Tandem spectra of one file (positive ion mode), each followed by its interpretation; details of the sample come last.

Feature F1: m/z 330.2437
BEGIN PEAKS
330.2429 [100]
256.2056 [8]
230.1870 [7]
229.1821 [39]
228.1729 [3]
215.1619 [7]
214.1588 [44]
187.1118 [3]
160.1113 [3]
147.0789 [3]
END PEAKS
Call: Formula candidates: C21H32NO2+ 0.50. Eluted at 5.6 min.

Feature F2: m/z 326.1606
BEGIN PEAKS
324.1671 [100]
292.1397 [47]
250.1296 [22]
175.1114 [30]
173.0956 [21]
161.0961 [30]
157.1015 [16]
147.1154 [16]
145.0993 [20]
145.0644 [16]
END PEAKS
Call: Reads as metal adduct ion. Estimated probability 0.56. Eluted at 3.4 min.

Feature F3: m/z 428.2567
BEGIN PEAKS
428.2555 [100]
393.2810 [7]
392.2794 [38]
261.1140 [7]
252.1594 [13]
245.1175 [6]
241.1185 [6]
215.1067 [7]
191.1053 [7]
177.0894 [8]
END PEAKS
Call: Mass differences fit HCl to 392.2794. Eluted at 5.6 min.

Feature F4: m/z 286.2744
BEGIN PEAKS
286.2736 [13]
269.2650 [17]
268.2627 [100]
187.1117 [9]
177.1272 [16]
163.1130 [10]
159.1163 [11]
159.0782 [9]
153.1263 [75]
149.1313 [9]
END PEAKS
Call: Ion formula C17H36NO2+; adduct and structure open. Eluted at 8.2 min.

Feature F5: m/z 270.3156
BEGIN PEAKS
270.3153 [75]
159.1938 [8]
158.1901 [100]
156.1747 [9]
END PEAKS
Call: Likely Dimethyldioctylammonium, CCCCCCCC[N+](C)(C)CCCCCCCC (C18H40N, [M]+). Class: Organonitrogen compounds. Estimated probability 0.83. Eluted at 8.6 min.
Possible structures for C18H40N [M]+ (probability): Dimethyldioctylammonium, CCCCCCCC[N+](C)(C)CCCCCCCC 0.83; other 0.17
Peak formulas, by exact mass: m/z 270.3153 precursor; m/z 158.1901 C10H24N+ (C8H16 lost); m/z 156.1747 C10H22N+ (C8H18 lost)

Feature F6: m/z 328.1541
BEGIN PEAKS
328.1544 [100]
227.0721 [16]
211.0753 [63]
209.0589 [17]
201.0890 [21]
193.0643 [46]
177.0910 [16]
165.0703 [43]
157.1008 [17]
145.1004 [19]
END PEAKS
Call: [M+H]+ of C19H21NO4; a weak lead is 6-Monoacetylmorphine, CC(=O)OC1C=CC2C3Cc4ccc(O)c5c4C2(CCN3C)C1O5 or something close to it. Estimated probability 0.69. Eluted at 2.4 min.
Possible structures for C19H21NO4 [M+H]+ (probability): 6-Monoacetylmorphine, CC(=O)OC1C=CC2C3Cc4ccc(O)c5c4C2(CCN3C)C1O5 0.35; 3-Monoacetylmorphine, CC(=O)Oc1ccc2c3c1OC1C(O)C=CC4C(C2)N(C)CCC341 0.23; other 0.42
Peak formulas, by exact mass: m/z 328.1544 precursor; m/z 227.0721 C17H9N+•; m/z 211.0753 C14H11O2+ (C5H11NO2 lost); m/z 209.0589 C14H9O2+ (C5H13NO2 lost); m/z 193.0643 C14H9O+ (C5H13NO3 lost); m/z 177.0910 C11H13O2+ (C8H9NO2 lost); m/z 165.0703 C13H9+ (C6H13NO4 lost); m/z 157.1008 C12H13+ (C7H9NO4 lost); m/z 145.1004 C11H13+ (C8H9NO4 lost)

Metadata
Source given for the study: environmental samples
Preparation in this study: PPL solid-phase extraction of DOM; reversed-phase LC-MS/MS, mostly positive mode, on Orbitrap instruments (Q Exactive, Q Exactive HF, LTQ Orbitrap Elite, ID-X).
Sample: method: laboratory 10; extract: PPL solid-phase extraction; material: marine dissolved organic matter, PPL extract
Project: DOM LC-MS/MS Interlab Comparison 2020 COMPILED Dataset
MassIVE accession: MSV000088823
